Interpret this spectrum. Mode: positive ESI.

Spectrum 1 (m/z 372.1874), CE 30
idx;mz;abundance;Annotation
1;372.1869;62;precursor
2;356.0714;12;
3;355.1606;24;C15H23N4O6+ (NH3 lost)
4;337.1497;14;C15H21N4O5+ (H2O + NH3 lost)
5;327.2024;21;
6;327.1659;17;C14H23N4O5+ (CH3NO lost)
7;310.1397;22;C14H20N3O5+ (CH6N2O lost)
8;273.1195;27;C10H17N4O5+ (C5H9NO lost)
9;264.1337;35;C13H18N3O3+
10;256.0919;27;C10H14N3O5+
11;238.1184;15;C11H16N3O3+
12;210.0878;22;C9H12N3O3+
13;193.0970;14;C10H13N2O2+
14;184.0716;21;C7H10N3O3+
15;147.0653;19;C6H11O4+
16;141.1021;100;C7H13N2O+
17;133.0859;18;
18;103.0388;50;C4H7O3+
19;96.0805;14;C6H10N+
20;91.0571;13;
21;89.0599;22;C4H9O2+
22;72.0812;84;C4H10N+
ID: Best ion formula, uncertain: C15H26N5O6+. RT 297 s.

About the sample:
Instrument: Thermo Scientific Q Exactive Plus
